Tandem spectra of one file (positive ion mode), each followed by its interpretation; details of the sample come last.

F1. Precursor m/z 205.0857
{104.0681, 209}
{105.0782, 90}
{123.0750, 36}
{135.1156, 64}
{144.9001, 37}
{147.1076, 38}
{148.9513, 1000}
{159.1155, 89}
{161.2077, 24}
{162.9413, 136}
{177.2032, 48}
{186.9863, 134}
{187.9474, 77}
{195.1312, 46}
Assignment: Ion formula probably C12H13O3+. A better scan would help confirm this. Some main peaks are unassigned, so the spectrum may be mixed. Retention 503 s.

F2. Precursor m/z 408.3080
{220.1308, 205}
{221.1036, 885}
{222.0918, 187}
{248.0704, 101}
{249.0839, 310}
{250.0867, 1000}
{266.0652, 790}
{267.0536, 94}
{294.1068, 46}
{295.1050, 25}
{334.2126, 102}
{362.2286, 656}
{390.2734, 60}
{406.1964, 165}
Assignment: Ion formula probably C22H43NNaO4+. Another ion of the same compound would help confirm this. Some main peaks are unassigned, so the spectrum may be mixed. Retention 585 s.

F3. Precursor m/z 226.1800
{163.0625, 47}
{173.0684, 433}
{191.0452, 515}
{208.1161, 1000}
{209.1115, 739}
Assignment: Ion formula C13H24NO2+; adduct and structure open. A better scan would help confirm this. Some main peaks are unassigned, so the spectrum may be mixed. Retention 589 s.

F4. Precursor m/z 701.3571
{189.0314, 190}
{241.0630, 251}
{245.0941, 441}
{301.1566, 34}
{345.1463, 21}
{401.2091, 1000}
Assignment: Ion formula probably C35H59O10P2+. Retention 511 s.
Peak assignments: 401.2091: C20H34O6P+; 245.0941: C11H18O4P+; 241.0630: C11H14O4P+; 189.0314: C7H10O4P+

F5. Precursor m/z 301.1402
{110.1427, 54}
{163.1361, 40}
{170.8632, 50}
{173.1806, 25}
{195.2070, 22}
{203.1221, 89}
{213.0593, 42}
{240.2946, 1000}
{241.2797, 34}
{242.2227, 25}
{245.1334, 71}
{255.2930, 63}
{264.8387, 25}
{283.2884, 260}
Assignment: Ion formula probably C16H22NaO4+. A better scan would help confirm this. Retention 546 s.

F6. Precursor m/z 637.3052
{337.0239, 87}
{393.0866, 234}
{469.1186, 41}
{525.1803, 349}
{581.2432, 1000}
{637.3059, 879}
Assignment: Losses from the precursor: C4H8 to 581.2432. Ranked ion formulas (unconfirmed): C29H49O15+ (93% of fragment height). Top candidate: [M+H]+ of C29H48O15. Assuming C29H49O15+: assigned ions: 581.2432 C25H41O15+, 525.1803 C21H33O15+, 469.1186 C17H25O15+, 393.0866 C11H21O15+, 337.0239 C7H13O15+. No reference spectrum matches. Retention 504 s.

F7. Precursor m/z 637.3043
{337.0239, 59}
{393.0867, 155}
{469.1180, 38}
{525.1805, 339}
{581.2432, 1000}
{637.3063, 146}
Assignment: Losses from the precursor: C4H8 to 581.2432. Ranked ion formulas (unconfirmed): C27H50NaO15+ (100% of fragment height). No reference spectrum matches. Retention 526 s.

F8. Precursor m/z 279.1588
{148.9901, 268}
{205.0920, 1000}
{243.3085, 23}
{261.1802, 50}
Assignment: Ion formula probably C16H23O4+. Some main peaks are unassigned, so the spectrum may be mixed. Retention 514 s.

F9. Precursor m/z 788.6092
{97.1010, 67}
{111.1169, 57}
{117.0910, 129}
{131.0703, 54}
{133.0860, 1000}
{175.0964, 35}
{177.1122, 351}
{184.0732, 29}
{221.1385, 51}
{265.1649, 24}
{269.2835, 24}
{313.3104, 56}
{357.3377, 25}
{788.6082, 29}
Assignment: [M+NH4]+ of C40H82O13; a weak lead is CCCCCCCCCCCCCCCCOCCOCCOCCOCCOCCOCCOCCOCCOCCOCCOCCOCCO or something close to it. Likely class: Organooxygen compounds. Retention 583 s.
Structure candidates for C40H82O13 [M+NH4]+, most likely first: CCCCCCCCCCCCCCCCOCCOCCOCCOCCOCCOCCOCCOCCOCCOCCOCCOCCO: 58%; CCCCCCCCC(CCCCCC)COCCOCCOCCOCCOCCOCCOCCOCCOCCOCCOCCOCCO: 4%; other: 38%
Peak assignments: 788.6082: C40H86NO13+ precursor; 313.3104: C20H41O2+; 221.1385: C10H21O5+; 177.1122: C8H17O4+; 133.0860: C6H13O3+; 131.0703: C6H11O3+; 117.0910: C6H13O2+; 111.1169: C8H15+; 97.1010: C7H13+

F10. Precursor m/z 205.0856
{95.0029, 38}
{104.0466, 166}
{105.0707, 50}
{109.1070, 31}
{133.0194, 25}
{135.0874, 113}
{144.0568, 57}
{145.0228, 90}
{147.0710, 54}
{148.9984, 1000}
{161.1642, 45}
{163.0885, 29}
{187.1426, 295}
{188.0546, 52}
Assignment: Ion formula probably C12H13O3+. A better scan would help confirm this. Some main peaks are unassigned, so the spectrum may be mixed. Retention 527 s.

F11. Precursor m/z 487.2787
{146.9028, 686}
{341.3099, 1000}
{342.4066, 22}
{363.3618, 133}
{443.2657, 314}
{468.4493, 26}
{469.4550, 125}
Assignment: Ion formula probably C23H45NaO7P+. A better scan would help confirm this. Retention 548 s.

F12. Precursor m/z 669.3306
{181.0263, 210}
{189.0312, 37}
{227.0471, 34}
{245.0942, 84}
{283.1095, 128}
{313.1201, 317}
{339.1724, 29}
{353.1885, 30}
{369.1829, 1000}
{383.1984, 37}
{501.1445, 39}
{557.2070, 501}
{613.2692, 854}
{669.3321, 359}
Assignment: Losses from the precursor: C4H8 to 613.2692. Ranked ion formulas (unconfirmed): C34H55O9P2+ (100% of fragment height). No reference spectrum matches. Retention 496 s.

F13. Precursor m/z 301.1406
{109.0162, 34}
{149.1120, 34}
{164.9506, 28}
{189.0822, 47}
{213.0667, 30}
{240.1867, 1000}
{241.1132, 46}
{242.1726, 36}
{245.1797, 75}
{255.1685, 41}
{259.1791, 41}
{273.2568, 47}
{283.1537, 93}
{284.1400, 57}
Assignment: Ion formula probably C16H22NaO4+. A better scan would help confirm this. Retention 509 s.

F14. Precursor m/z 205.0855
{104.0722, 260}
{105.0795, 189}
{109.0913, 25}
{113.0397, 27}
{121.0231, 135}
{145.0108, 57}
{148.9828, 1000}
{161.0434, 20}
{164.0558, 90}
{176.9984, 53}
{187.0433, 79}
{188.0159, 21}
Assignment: Ion formula C12H13O3+; adduct and structure open. A better scan would help confirm this. Some main peaks are unassigned, so the spectrum may be mixed. Retention 553 s.

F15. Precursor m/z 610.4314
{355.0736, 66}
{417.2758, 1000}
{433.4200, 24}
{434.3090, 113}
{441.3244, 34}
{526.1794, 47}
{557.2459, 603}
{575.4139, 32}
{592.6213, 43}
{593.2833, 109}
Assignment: Ion formula C34H60NO8+; adduct and structure open. A better scan would help confirm this. Retention 569 s.

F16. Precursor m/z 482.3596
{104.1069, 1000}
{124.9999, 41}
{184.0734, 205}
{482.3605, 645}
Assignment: Likely the lipid LPC O-16:0 (C24H52NO6P, [M+H]+). Retention 493 s.
Peak assignments: 482.3605: C24H53NO6P+ precursor; 184.0734: C5H15NO4P+; 124.9999: C2H6O4P+; 104.1069: C5H14NO+

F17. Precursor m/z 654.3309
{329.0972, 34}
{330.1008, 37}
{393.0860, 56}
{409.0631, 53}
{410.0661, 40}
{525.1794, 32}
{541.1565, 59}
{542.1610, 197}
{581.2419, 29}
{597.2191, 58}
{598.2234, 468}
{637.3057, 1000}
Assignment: Ion formula probably C33H54NO8P2+. This spectrum alone may not be enough to confirm it. Retention 576 s.
Structure candidates for C33H50O8P2 [M+NH4]+, most likely first: CC(C)(C)c1ccc(OP2(=O)OCC3(CO2)COP(=O)(Oc2ccc(C(C)(C)C)cc2C(C)(C)C)OC3)c(C(C)(C)C)c1: 34%; other: 66%
Peak assignments: 637.3057: C33H51O8P2+ (loss of NH3); 393.0860: C15H23O8P2+

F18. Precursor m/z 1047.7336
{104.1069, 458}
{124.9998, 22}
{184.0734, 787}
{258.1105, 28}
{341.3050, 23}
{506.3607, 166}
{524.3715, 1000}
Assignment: Ion formula C52H109N2O14P2+; adduct and structure open. Likely class: Glycerophospholipids. Retention 546 s.
Peak assignments: 506.3607: C26H53NO6P+; 184.0734: C5H15NO4P+; 104.1069: C5H14NO+

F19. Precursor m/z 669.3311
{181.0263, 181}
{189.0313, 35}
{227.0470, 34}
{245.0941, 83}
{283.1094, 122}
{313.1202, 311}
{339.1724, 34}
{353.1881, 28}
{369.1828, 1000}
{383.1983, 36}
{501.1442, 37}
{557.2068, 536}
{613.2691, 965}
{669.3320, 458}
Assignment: Losses from the precursor: C4H8 to 613.2691. Ranked ion formulas (unconfirmed): C34H55O9P2+ (100% of fragment height). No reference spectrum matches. Retention 530 s.

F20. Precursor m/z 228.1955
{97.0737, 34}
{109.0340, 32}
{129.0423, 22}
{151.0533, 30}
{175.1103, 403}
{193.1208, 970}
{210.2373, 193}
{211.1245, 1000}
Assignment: Ion formula probably C13H26NO2+. A better scan would help confirm this. Some main peaks are unassigned, so the spectrum may be mixed. Retention 583 s.

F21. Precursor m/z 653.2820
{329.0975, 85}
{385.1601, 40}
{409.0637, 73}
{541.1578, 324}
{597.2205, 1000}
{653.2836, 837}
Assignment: Losses from the precursor: C4H8 to 597.2205. Ranked ion formulas (unconfirmed): C36H40F3N2O6+ (96% of fragment height). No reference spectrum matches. Retention 579 s.

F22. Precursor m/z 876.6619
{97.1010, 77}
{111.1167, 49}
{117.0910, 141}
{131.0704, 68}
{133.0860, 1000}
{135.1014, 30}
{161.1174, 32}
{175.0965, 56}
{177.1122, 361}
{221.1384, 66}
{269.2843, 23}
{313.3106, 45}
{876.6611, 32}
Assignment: Ion C44H94NO15+, likely [M+NH4]+ of C44H90O15; structure open. Likely class: Organooxygen compounds. Retention 566 s.
Structure candidates for C44H90O15 [M+NH4]+, most likely first: CCCCCCCCCCCCCCCCOCCOCCOCCOCCOCCOCCOCCOCCOCCOCCOCCOCCOCCOCCO: 48%; other: 52%
Peak assignments: 876.6611: C44H94NO15+ precursor; 313.3106: C20H41O2+; 221.1384: C10H21O5+; 177.1122: C8H17O4+; 175.0965: C8H15O4+; 133.0860: C6H13O3+; 131.0704: C6H11O3+; 117.0910: C6H13O2+; 111.1167: C8H15+; 97.1010: C7H13+

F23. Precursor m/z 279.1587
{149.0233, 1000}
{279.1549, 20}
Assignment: [M+H]+ of C16H22O4; a weak lead is Dibutyl phthalate, CCCCOC(=O)c1ccccc1C(=O)OCCCC or something close to it. Likely class: Benzene and substituted derivatives. Retention 557 s.
Structure candidates for C16H22O4 [M+H]+, most likely first: Dibutyl phthalate, CCCCOC(=O)c1ccccc1C(=O)OCCCC: 52%; Diisobutyl phthalate, CC(C)COC(=O)c1ccccc1C(=O)OCC(C)C: 7%; MEHP, CCCCC(CC)COC(=O)c1ccccc1C(=O)O: 5%; other: 36%
Peak assignments: 149.0233: C8H5O3+

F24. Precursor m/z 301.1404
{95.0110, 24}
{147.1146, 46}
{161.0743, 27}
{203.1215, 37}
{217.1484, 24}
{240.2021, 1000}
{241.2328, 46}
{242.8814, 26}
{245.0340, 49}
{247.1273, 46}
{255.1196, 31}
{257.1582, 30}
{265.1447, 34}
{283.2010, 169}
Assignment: Ion formula C16H22NaO4+; adduct and structure open. Another ion of the same compound would help confirm this. Retention 578 s.

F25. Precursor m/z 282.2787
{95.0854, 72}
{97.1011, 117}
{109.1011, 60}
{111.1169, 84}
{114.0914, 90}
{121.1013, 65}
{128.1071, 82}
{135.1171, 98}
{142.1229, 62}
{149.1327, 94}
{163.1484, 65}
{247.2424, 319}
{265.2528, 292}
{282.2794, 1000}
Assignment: A weak lead: FA 18:1 amide, C18H35NO, [M+H]+. Retention 572 s.
Peak assignments: 282.2794: C18H36NO+ precursor; 265.2528: C18H33O+ (loss of NH3); 247.2424: C18H31+ (loss of H2O + NH3); 149.1327: C11H17+; 142.1229: C8H16NO+; 135.1171: C10H15+; 128.1071: C7H14NO+; 121.1013: C9H13+; 114.0914: C6H12NO+; 111.1169: C8H15+; 109.1011: C8H13+; 97.1011: C7H13+; 95.0854: C7H11+

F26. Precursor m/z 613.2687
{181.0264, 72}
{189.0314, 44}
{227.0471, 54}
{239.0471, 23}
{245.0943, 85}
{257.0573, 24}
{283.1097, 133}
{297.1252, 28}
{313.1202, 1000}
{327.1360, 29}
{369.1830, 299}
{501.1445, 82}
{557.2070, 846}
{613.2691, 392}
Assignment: Losses from the precursor: C4H8 to 557.2070. Ranked ion formulas (unconfirmed): C30H47O9P2+ (100% of fragment height). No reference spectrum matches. Retention 534 s.

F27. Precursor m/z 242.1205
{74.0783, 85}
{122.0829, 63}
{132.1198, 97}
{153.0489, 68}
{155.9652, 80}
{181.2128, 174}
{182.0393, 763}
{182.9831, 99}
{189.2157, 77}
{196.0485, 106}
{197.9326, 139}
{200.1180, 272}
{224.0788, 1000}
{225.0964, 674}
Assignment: Ion formula probably C12H20NO2S+. Some main peaks are unassigned, so the spectrum may be mixed. Retention 574 s.

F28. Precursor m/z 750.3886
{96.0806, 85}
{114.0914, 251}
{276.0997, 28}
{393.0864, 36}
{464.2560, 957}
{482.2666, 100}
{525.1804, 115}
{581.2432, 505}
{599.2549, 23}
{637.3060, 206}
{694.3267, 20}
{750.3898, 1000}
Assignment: Fragments with one fitting formula: 114.0914 C6H12NO+, 96.0806 C6H10N+. Ranked ion formulas (unconfirmed): C48H52N3O5+ (100% of fragment height). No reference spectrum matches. Retention 542 s.

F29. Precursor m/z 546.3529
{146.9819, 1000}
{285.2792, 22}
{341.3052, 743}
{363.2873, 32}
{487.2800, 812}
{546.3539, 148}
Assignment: Likely the lipid LPC 18:0 (C26H54NO7P, [M+Na]+). Retention 522 s.
Peak assignments: 546.3539: C26H54NNaO7P+ precursor; 487.2800: C23H45NaO7P+ (loss of C3H9N); 341.3052: C21H41O3+; 146.9819: C2H5NaO4P+

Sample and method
Sample origin: Homo sapiens
Mass spectrometer: LTQ Velos ETD
Study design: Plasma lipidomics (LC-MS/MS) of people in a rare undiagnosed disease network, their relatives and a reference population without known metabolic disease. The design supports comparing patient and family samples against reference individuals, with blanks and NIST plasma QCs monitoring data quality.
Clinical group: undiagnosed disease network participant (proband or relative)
Material: blood plasma
Method: LC-MS/MS lipidomics positive mode
Project: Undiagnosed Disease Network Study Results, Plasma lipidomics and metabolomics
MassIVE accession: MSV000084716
